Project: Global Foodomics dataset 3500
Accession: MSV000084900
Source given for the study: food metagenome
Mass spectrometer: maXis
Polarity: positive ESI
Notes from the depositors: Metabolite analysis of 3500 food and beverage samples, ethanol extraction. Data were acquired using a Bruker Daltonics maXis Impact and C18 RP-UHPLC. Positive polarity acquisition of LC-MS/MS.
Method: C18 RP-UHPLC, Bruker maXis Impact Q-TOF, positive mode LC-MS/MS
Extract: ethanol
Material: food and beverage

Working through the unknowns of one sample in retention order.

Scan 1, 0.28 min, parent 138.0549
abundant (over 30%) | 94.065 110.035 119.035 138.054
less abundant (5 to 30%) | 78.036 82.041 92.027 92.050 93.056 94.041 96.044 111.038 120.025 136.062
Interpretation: The ion is C7H8NO2+. A better scan would help confirm this.

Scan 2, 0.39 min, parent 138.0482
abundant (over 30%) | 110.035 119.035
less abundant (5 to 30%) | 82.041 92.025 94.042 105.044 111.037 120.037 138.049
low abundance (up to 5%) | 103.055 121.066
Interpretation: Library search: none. No confident formula.

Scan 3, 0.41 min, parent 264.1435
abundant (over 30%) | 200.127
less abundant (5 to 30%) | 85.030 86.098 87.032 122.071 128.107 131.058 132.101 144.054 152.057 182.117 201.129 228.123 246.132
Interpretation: Tentative composition C11H22NO6+. A better scan would help confirm this.

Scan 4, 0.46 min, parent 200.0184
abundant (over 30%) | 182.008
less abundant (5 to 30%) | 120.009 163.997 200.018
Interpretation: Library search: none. Formula candidates: C7H6NO6+, score 0.76. Mass differences fit H2O to 182.008, 2 H2O to 163.997.

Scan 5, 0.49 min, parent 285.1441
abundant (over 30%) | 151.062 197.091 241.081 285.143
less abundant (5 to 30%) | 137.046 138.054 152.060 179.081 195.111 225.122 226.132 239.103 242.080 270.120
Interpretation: Tentative composition C13H21N2O5+. A better scan would help confirm this.

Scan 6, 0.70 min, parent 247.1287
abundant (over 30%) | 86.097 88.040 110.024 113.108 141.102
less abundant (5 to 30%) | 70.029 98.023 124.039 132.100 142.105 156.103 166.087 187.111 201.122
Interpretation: Tentatively aspartylleucine, CC(C)CC(NC(=O)C(N)CC(=O)O)C(=O)O or a related isomer (C10H18N2O5, [M+H]+). Class: Carboxylic acids and derivatives.
Fragment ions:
- 166.087 C9H12NO2+ loss of CH7NO3
- 156.103 C8H14NO2+ loss of C2H5NO3
- 141.102 C7H13N2O+
- 124.039 C6H6NO2+
- 113.108 C6H13N2+
- 110.024 C5H4NO2+
- 98.023 C4H4NO2+
- 88.040 C3H6NO2+
- 86.097 C5H12N+
- 70.029 C3H4NO+
Ranked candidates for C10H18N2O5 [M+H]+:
- 0.63 aspartylleucine, CC(C)CC(NC(=O)C(N)CC(=O)O)C(=O)O
- 0.08 Asp-Ile, CCC(C)C(NC(=O)C(N)CC(=O)O)C(=O)O
- 0.29 none of these

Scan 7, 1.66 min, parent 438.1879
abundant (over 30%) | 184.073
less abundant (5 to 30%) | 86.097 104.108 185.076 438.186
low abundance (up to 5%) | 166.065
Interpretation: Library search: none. No confident formula. Fragments with one fitting formula: 104.108 C5H14NO+, 86.097 C5H12N+.

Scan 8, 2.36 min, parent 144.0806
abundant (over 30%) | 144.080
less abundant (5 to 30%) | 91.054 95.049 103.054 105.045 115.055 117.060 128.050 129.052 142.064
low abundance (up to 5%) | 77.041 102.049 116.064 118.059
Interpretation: The ion is C10H10N+. Possibly formed in the source.

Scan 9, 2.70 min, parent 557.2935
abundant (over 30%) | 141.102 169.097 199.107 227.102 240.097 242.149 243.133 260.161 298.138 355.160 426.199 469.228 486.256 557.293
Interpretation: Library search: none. No confident formula.

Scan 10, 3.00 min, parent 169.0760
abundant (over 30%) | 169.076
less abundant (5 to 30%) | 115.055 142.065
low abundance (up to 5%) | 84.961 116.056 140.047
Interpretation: [M+H]+ of C11H8N2; best candidate, uncertain: Norharman, c1ccc2c(c1)[nH]c1cnccc12. Class: Indoles and derivatives.
Fragment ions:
- 169.076 precursor
- 142.065 C10H8N+ loss of HCN
- 115.055 C9H7+ loss of C2H2N2
Ranked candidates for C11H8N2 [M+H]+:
- 0.58 Norharman, c1ccc2c(c1)[nH]c1cnccc12
- 0.05 5-Carboline, c1ccc2c(c1)[nH]c1ccncc12
- 0.37 none of these

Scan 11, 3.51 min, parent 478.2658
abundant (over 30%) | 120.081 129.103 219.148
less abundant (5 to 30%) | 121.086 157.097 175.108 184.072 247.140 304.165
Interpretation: C23H36N5O6+; most likely C23H35N5O6 as [M+H]+. No structure assigned. A better scan would help confirm this.
Fragment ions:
- 304.165 C16H22N3O3+
- 247.140 C9H19N4O4+
- 175.108 C7H15N2O3+
- 157.097 C7H13N2O2+
- 129.103 C6H13N2O+
- 120.081 C8H10N+

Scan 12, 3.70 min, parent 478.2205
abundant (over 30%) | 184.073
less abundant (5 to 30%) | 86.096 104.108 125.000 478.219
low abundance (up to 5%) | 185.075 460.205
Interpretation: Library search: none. No confident formula. Fragments with one fitting formula: 104.108 C5H14NO+, 86.096 C5H12N+.

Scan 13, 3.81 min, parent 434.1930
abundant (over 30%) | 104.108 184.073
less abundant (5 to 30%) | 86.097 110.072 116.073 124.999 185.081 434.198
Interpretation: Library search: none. Formula candidates: C21H28N3O7+, score 0.59. The first would be C21H27N3O7 as [M+H]+. If C21H28N3O7+: fragments: 185.081 C9H13O4+, 124.999 C4HN2O3+, 110.072 C5H8N3+, 104.108 C5H14NO+, 86.097 C5H12N+.

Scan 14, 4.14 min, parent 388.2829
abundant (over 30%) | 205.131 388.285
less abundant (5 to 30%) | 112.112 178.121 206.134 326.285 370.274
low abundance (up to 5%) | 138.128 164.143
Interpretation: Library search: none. Formula candidates: C19H38N3O5+, score 0.09. Fragments with one fitting formula: 164.143 C11H18N+, 138.128 C9H16N+, 112.112 C7H14N+.

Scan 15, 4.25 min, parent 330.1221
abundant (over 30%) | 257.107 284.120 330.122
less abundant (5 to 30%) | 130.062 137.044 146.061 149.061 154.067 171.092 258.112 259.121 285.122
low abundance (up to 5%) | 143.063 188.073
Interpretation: C20H16N3O2+; most likely C20H15N3O2 as [M+H]+. No structure assigned.
Fragment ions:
- 330.122 precursor
- 284.120 C19H14N3+ loss of CH2O2
- 257.107 C18H13N2+ loss of C2H3NO2
- 171.092 C11H11N2+
- 149.061 C9H9O2+
- 146.061 C9H8NO+
- 130.062 C4H8N3O2+
Ranked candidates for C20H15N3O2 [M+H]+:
- 0.16 O=C(O)C1Cc2c([nH]c3ccccc23)C(c2c[nH]c3ccccc23)=N1 (in silico)
- 0.06 O=C1NC(O)C2=C1N1c3ccccc3CC1c1[nH]c3ccccc3c12
- 0.78 none of these

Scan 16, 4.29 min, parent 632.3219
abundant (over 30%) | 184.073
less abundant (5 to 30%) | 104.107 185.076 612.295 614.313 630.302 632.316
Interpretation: Tentative composition C30H51NO11P+.
Fragment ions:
- 632.316 precursor
- 614.313 C30H49NO10P+ loss of H2O
- 104.107 C5H14NO+

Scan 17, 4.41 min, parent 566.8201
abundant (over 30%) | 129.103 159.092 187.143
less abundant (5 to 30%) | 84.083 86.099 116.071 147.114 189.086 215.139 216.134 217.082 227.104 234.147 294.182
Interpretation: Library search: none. No confident formula. Fragments with one fitting formula: 159.092 C10H11N2+, 129.103 C6H13N2O+, 116.071 C5H10NO2+.

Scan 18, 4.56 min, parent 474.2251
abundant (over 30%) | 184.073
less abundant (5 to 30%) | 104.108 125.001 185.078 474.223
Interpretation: Tentative composition C22H37NO8P+.
Fragment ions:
- 474.223 precursor
- 104.108 C5H14NO+
Ranked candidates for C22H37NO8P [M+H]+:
- 0.36 CCC=CC=CC(=O)OCC(COP(=O)(O)OCC[N+](C)(C)C)OC(=O)C=CC=CCC
- 0.64 none of these

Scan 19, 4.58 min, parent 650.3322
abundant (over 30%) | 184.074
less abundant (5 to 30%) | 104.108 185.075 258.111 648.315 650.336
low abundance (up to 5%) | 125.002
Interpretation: Tentative composition C30H53NO12P+.
Fragment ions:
- 650.336 precursor
- 258.111 C8H21NO6P+

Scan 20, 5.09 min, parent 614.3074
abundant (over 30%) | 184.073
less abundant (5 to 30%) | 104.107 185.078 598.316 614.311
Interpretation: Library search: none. Formula candidates: C32H44N3O9+, score 0.09. Fragments with one fitting formula: 104.107 C5H14NO+.

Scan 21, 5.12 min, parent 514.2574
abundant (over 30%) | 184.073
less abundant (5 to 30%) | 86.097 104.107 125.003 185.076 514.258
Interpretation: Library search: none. No confident formula. Fragments with one fitting formula: 104.107 C5H14NO+, 86.097 C5H12N+.

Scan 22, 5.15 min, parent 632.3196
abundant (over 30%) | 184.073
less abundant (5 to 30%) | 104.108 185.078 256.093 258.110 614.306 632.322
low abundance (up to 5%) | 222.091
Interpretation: Tentative composition C30H51NO11P+.
Fragment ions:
- 632.322 precursor
- 258.110 C8H21NO6P+
- 256.093 C12H16O6+•
- 222.091 C15H12NO+
- 104.108 C5H14NO+

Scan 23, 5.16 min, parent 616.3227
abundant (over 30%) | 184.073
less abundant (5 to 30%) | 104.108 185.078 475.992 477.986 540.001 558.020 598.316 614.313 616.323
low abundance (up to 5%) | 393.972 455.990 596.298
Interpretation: C30H51NO10P+; most likely C30H50NO10P as [M+H]+. No structure assigned.
Fragment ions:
- 616.323 precursor
- 598.316 C30H49NO9P+ loss of H2O
- 104.108 C5H14NO+

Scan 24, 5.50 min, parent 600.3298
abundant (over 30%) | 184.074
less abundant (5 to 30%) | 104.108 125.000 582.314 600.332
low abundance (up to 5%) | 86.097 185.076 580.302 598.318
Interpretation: C30H51NO9P+; most likely C30H50NO9P as [M+H]+. No structure assigned. Class: Glycerophospholipids.
Fragment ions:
- 600.332 precursor
- 125.000 C2H6O4P+
- 104.108 C5H14NO+
- 86.097 C5H12N+

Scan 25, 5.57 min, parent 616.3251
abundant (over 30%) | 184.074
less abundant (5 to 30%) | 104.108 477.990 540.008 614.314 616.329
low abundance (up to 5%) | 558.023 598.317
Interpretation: C30H51NO10P+; most likely C30H50NO10P as [M+H]+. No structure assigned. Class: Glycerophospholipids.
Fragment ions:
- 616.329 precursor
- 598.317 C30H49NO9P+ loss of H2O
- 104.108 C5H14NO+

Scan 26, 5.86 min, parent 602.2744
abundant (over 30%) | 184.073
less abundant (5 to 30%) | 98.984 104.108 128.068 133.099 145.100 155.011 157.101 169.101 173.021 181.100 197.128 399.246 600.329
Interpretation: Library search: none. No confident formula. Fragments with one fitting formula: 169.101 C13H13+, 157.101 C12H13+, 104.108 C5H14NO+.

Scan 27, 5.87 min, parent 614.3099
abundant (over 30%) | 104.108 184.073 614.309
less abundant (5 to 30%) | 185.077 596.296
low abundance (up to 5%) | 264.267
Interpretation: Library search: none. Formula candidates: C32H44N3O9+, score 0.17. Fragments with one fitting formula: 104.108 C5H14NO+.

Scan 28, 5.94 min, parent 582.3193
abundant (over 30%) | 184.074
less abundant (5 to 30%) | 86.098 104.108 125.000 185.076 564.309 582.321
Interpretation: Tentative composition C28H50NNaO8P+. Another ion of the same compound would help confirm this.
Fragment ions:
- 582.321 precursor
- 564.309 C28H48NNaO7P+ loss of H2O
- 104.108 C5H14NO+

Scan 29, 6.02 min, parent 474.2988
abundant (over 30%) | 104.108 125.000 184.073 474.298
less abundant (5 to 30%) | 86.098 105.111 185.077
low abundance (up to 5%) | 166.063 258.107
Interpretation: Tentative composition C24H45NO6P+.
Fragment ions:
- 474.298 precursor
- 166.063 C5H13NO3P+
- 125.000 C2H6O4P+
- 104.108 C5H14NO+
